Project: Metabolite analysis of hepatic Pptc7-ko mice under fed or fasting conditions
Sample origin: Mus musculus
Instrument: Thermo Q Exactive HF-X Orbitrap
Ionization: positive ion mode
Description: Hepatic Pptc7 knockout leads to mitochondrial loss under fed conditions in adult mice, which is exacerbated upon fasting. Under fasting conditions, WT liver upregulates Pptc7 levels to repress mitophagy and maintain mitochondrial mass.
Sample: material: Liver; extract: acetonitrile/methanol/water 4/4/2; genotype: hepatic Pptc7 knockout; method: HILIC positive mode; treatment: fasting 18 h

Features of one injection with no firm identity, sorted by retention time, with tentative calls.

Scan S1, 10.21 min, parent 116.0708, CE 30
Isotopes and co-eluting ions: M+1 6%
m=70.066 i=100 "C4H8N+ pyrrolinium (proline/pyrrolidine immonium)"
m=116.071 i=27 "C5H10NO2+ (precursor)"
Result: C5H9NO2, seen as [M+H]+; assigned to Proline, O=C(O)C1CCCN1. Likely class: Carboxylic acids and derivatives. This scan alone may not settle the call.
Chance of each structure for C5H9NO2 [M+H]+: 90% Proline, O=C(O)C1CCCN1; 10% other

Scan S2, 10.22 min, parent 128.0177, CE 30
m=128.018 i=100 "C2H7FNO2S+ (precursor)"
m=110.007 i=50 "C2H5FNOS+ loss of H2O"
m=108.012 i=3 "C2H6NO2S+ loss of HF"
m=82.066 i=3
m=110.991 i=1
m=100.076 i=1
Result: Tentative composition C2H7FNO2S+.
Chance of each structure for C2H6FNO2S [M+H]+: 33% 2-aminoethanesulfonyl fluoride, NCCS(=O)(=O)F; 67% other

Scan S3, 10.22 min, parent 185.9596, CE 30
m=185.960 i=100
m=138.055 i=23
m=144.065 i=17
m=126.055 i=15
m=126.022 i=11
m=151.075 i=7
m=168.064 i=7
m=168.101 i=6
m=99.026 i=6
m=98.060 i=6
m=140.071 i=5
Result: Not annotated.

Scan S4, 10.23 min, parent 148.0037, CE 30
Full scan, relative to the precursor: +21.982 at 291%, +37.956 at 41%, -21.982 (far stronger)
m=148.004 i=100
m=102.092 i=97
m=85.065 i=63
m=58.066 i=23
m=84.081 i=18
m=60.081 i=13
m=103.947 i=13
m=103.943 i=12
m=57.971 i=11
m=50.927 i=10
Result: Tentative composition C2H7NNaO3S+. This scan alone may not settle the call.

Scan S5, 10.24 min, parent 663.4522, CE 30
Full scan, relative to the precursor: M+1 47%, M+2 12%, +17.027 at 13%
m=495.265 i=100 "C30H40O4P+"
m=439.203 i=38 "C26H32O4P+"
m=551.328 i=14 "C34H48O4P+"
m=383.140 i=7 "C22H24O4P+"
m=57.071 i=3
m=607.390 i=1
Result: [M+H]+ of C42H63O4P; best candidate, uncertain: Tris(2,4-di-tert-butylphenyl)phosphate, CC(C)(C)c1ccc(OP(=O)(Oc2ccc(C(C)(C)C)cc2C(C)(C)C)Oc2ccc(C(C)(C)C)cc2C(C)(C)C)c(C(C)(C)C)c1. Likely class: Organic phosphoric acids and derivatives.
Chance of each structure for C42H63O4P [M+H]+: 51% Tris(2,4-di-tert-butylphenyl)phosphate, CC(C)(C)c1ccc(OP(=O)(Oc2ccc(C(C)(C)C)cc2C(C)(C)C)Oc2ccc(C(C)(C)C)cc2C(C)(C)C)c(C(C)(C)C)c1; 4% tris(3,5-ditert-butylphenyl) phosphate, CC(C)(C)c1cc(OP(=O)(Oc2cc(C(C)(C)C)cc(C(C)(C)C)c2)Oc2cc(C(C)(C)C)cc(C(C)(C)C)c2)cc(C(C)(C)C)c1; 45% other

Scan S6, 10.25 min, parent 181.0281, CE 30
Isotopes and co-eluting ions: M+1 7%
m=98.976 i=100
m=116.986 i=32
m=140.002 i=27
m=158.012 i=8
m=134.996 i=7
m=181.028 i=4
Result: Probably not a sample metabolite as such: calcium adduct ion, CaC6H9N2O2+.

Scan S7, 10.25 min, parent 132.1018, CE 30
m=86.061 i=100 "C4H8NO+ loss of C2H6O"
m=68.050 i=27 "C4H6N+ loss of C2H8O2"
m=132.102 i=18 "C6H14NO2+ (precursor)"
m=96.081 i=4
m=70.066 i=4
m=114.092 i=3
m=71.050 i=3
m=114.055 i=2
m=86.097 i=1
Result: [M+H]+ of C6H13NO2; a weak lead is Leucine, CC(C)CC(N)C(=O)O or something close to it. Likely class: Carboxylic acids and derivatives. The spectrum may be mixed.
Chance of each structure for C6H13NO2 [M+H]+: 54% Leucine, CC(C)CC(N)C(=O)O; 4% Isoleucine, CCC(C)C(N)C(=O)O; 42% other

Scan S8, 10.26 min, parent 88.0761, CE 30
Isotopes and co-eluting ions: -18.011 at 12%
m=88.076 i=100 "C4H10NO+ (precursor)"
m=70.066 i=61 "C4H8N+ loss of H2O"
m=59.050 i=13 "C3H7O+ loss of CH3N"
m=58.066 i=10 "C3H8N+ loss of CH2O"
m=61.011 i=8
m=71.050 i=6 "C4H7O+ loss of NH3"
m=53.039 i=4 "C4H5+ loss of H2O + NH3"
m=56.050 i=4 "C3H6N+ loss of CH4O"
m=68.050 i=3
Result: Likely formula C4H9NO ([M+H]+, ion C4H10NO+).
Chance of each structure for C4H9NO [M+H]+: 12% 3-aminobut-3-en-2-ol, C=C(N)C(C)O; 4% 1-aminobut-3-en-1-ol, C=CCC(N)O; 4% 2-methylazetidin-2-ol, CC1(O)CCN1; 80% other

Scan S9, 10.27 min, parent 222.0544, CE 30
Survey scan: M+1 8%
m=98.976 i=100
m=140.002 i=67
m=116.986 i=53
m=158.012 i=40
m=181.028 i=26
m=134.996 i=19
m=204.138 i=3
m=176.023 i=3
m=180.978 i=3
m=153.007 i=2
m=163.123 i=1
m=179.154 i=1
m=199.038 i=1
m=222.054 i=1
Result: Probably not a sample metabolite as such: calcium adduct ion, CaC8H12N3O2+.

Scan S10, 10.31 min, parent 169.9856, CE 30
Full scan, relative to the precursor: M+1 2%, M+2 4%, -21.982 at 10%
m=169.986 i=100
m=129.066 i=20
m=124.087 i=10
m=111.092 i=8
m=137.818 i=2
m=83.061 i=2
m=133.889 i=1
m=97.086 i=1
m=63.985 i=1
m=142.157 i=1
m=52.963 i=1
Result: No annotation.

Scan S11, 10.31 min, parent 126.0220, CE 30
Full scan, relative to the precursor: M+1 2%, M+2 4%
m=126.022 i=100 "C2H8NO3S+ (precursor)"
m=108.012 i=49 "C2H6NO2S+ loss of H2O"
m=109.076 i=6
m=108.996 i=2 "C2H5O3S+ loss of NH3"
m=85.895 i=1
m=74.908 i=1
m=74.081 i=1
m=65.082 i=1
Result: [M+H]+ of C2H7NO3S; probably Taurine, NCCS(=O)(=O)O or a near isomer. Likely class: Organic sulfonic acids and derivatives.
Chance of each structure for C2H7NO3S [M+H]+: 47% Taurine, NCCS(=O)(=O)O; 53% other

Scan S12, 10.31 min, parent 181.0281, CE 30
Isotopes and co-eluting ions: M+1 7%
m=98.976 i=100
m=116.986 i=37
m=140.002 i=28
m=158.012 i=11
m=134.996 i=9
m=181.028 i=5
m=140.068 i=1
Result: Probably not a sample metabolite as such: calcium adduct ion, CaC6H9N2O2+.

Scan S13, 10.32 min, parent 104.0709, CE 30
m=60.081 i=100 "C3H10N+ loss of CO2"
m=58.066 i=15 "C3H8N+ loss of CH2O2"
m=86.061 i=3
m=59.074 i=3
m=104.071 i=2 "C4H10NO2+ (precursor)"
Result: Likely formula C4H9NO2 ([M+H]+, ion C4H10NO2+). The spectrum may be mixed.

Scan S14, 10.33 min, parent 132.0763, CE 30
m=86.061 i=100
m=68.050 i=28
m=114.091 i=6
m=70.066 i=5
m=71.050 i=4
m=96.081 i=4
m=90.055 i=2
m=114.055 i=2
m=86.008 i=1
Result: Likely formula C4H9N3O2 ([M+H]+, ion C4H10N3O2+). The spectrum may be mixed.

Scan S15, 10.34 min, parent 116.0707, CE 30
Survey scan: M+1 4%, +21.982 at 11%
m=70.066 i=100 "C4H8N+ pyrrolinium (proline/pyrrolidine immonium)"
m=116.071 i=24 "C5H10NO2+ (precursor)"
Result: C5H9NO2, seen as [M+H]+; assigned to Proline, O=C(O)C1CCCN1. Likely class: Carboxylic acids and derivatives. This scan alone may not settle the call.
Chance of each structure for C5H9NO2 [M+H]+: 90% Proline, O=C(O)C1CCCN1; 10% other
